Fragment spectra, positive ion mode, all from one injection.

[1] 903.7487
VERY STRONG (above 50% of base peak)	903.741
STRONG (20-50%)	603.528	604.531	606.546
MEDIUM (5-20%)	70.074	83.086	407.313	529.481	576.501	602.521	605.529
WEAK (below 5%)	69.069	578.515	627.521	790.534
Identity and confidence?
By mass alone: 83.086 C6H11+, 69.069 C5H9+. RT = 472 s

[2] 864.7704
VERY STRONG (above 50% of base peak)	864.759 [precursor]
STRONG (20-50%)	545.464	551.501 [C35H67O4+]	565.483 [C35H65O5+]	591.499 [C37H67O5+]	592.507 [C37H68O5+•]	599.501
MEDIUM (5-20%)	119.085 [C9H11+]	121.104	241.192	287.231	305.214 [C22H27N+•]	311.235 [C22H31O+]	457.334	492.806	517.409 [C29H57O7+]	519.444 [C33H59O4+]	563.467 [C35H63O5+]	568.436 [C33H60O7+•]	569.458	571.480	577.522 [C37H69O4+]	597.481	611.489 [C36H67O7+]	721.600 [C44H81O7+]	846.752 [C53H100NO6+]	847.677	847.732 [C53H99O7+]
Annotation?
Ion formula probably C53H102NO7+. RT = 451 s

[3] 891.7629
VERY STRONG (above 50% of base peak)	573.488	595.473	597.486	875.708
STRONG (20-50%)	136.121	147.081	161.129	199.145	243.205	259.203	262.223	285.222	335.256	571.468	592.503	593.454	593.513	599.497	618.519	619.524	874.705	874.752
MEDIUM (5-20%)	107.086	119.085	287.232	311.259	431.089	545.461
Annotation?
By mass alone: 119.085 C9H11+, 107.086 C8H11+. RT = 453 s

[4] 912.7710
VERY STRONG (above 50% of base peak)	551.503 [C35H67O4+]	577.517 [C37H69O4+]	912.764 [precursor]
STRONG (20-50%)	613.483 [C39H65O5+]	639.494 [C41H67O5+]	795.483	877.715
MEDIUM (5-20%)	211.144	383.299	552.512 [C38H66NO+]	553.427 [C36H57O4+]	591.488 [C36H65NO5+•]	593.507	878.721	895.735 [C57H99O7+]	896.723
What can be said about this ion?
Ion formula probably C57H102NO7+. This scan alone may not settle the call. RT = 449 s

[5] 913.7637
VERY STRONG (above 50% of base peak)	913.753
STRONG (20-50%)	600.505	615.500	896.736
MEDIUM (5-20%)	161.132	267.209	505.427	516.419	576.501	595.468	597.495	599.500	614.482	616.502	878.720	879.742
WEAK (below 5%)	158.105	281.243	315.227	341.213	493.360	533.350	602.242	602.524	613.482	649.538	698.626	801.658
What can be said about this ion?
Neutral losses: H2O + NH3 to 878.720. By mass alone: 161.132 C12H17+. RT = 435 s

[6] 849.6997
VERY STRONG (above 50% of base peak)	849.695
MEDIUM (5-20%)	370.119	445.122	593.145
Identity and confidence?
Ion formula probably C55H93O6+. This scan alone may not settle the call. RT = 462 s

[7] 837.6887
VERY STRONG (above 50% of base peak)	837.681 [precursor]
MEDIUM (5-20%)	184.073	778.607 [C44H86NNaO6P+]
WEAK (below 5%)	161.130	201.162	312.297	373.105	517.415	537.451	543.431	552.266	564.468	566.489 [C31H69NO5P+]	571.473	572.477	578.524 [C33H73NO4P+]	591.433	591.505	592.495	603.528	654.613	676.649	779.553	784.677	819.755	820.540	820.698	821.670
What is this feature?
A weak lead: SM 42:1;O2, C47H95N2O6P, [M+Na]+. RT = 440 s

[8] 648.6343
VERY STRONG (above 50% of base peak)	630.619 [C42H80NO2+]
STRONG (20-50%)	264.268 [C18H34N+]
MEDIUM (5-20%)	612.608 [C42H78NO+]	631.624
WEAK (below 5%)	648.629 [precursor]
What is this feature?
A weak lead: Cer 42:2;O2, C42H81NO3, [M+H]+. RT = 430 s

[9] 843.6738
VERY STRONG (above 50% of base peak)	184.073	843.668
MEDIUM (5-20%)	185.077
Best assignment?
Likely the lipid PC 40:2 (C48H92NO8P, [M+H]+). The selected precursor is its M+1 isotope peak. RT = 423 s

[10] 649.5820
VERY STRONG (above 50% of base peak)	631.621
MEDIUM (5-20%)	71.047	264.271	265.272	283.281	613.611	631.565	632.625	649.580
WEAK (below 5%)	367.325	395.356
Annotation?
Ion formula probably C41H77O5+. Another ion of the same compound would help confirm this. Much of the strong signal is not assigned to this ion. RT = 431 s

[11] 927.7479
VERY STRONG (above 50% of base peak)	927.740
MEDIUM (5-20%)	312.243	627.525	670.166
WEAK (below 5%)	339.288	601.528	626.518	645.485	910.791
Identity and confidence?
Ion formula probably C61H99O6+. This scan alone may not settle the call. RT = 470 s

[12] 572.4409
VERY STRONG (above 50% of base peak)	572.438 [precursor]
STRONG (20-50%)	89.060 [C4H9O2+]	415.254 [C18H39O10+]	555.409 [C28H59O10+]
MEDIUM (5-20%)	115.076 [C6H11O2+]	133.087	175.151
WEAK (below 5%)	185.188	511.382 [C26H55O9+]
Annotation?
Tentatively CCCCCCCCCCOCCOCCOCCOCCOCCOCCOCCOCCOCCO or a related isomer (C28H58O10, [M+NH4]+). RT = 448 s.
Ranked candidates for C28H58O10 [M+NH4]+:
  0.34 CCCCCCCCCCOCCOCCOCCOCCOCCOCCOCCOCCOCCO
  0.05 CC(C)CCCCCCCOCCOCCOCCOCCOCCOCCOCCOCCOCCO
  0.61 not listed

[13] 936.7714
VERY STRONG (above 50% of base peak)	936.763 [precursor]
STRONG (20-50%)	575.503 [C37H67O4+]	639.494 [C41H67O5+]	920.744 [C59H100O7+•]
MEDIUM (5-20%)	95.086 [C7H11+]	143.082	175.149 [C13H19+]	233.189 [C16H25O+]	261.827	279.227	339.288 [C21H39O3+]	574.493 [C37H66O4+•]	591.497 [C37H67O5+]	601.510 [C38H67NO4+•]	603.536 [C39H71O4+]	619.525 [C39H71O5+]	637.485 [C41H65O5+]	640.498	651.531 [C43H71O4+]	663.494 [C43H67O5+]	763.639 [C47H87O7+]	878.682 [C55H92NO7+]	901.719	902.725 [C58H96NO6+]	919.741 [C59H99O7+]
WEAK (below 5%)	601.848	854.560	921.864
Annotation?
Ion formula probably C59H102NO7+. This scan alone may not settle the call. RT = 441 s

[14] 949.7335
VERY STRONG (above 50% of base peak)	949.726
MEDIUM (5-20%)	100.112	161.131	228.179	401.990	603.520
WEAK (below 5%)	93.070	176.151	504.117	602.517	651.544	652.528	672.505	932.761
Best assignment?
Ion formula probably C61H98NaO6+. Another ion of the same compound would help confirm this. RT = 461 s

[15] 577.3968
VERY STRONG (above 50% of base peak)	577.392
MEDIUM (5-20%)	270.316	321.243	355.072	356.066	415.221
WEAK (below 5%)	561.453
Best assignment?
The ion is C28H58NaO10+. Another ion of the same compound would help confirm this. RT = 506 s

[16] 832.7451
VERY STRONG (above 50% of base peak)	832.739 [precursor]
STRONG (20-50%)	535.470 [C34H63O4+]	575.503 [C37H67O4+]
MEDIUM (5-20%)	223.208	231.152	503.102	537.480	549.485 [C35H65O4+]	559.473 [C36H63O4+]	561.479	573.481	577.512	587.494 [C37H65NO4+•]	591.533 [C38H71O4+]	815.710 [C52H95O6+]
WEAK (below 5%)	197.905	733.052
Annotation?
The ion is C52H98NO6+. Likely class: Glycerolipids. This scan alone may not settle the call. RT = 467 s

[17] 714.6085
VERY STRONG (above 50% of base peak)	369.335 [C23H45O3+]
MEDIUM (5-20%)	137.130	158.103	237.162 [C18H21+]	268.263 [C17H34NO+]	274.191	286.272 [C17H36NO2+]	311.235 [C22H31O+]	313.306	342.301 [C20H40NO3+]	697.574 [C45H77O5+]
What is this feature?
Ion formula probably C45H80NO5+. RT = 428 s

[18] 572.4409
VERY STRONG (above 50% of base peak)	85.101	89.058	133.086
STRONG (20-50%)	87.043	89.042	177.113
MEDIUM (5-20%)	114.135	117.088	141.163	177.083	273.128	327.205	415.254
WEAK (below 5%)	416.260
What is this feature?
The ion is C28H62NO10+. This scan alone may not settle the call. RT = 448 s

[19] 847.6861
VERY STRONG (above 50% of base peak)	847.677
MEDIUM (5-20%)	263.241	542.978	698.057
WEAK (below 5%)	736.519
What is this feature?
The ion is C53H92NaO6+. Another ion of the same compound would help confirm this. RT = 459 s

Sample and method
Mass spectrometer: 6560 Q-TOF LC/MS
Study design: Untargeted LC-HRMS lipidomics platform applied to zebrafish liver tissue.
Run type: pooled QC
Data set: Lipidomics of zebrafish liver tissues
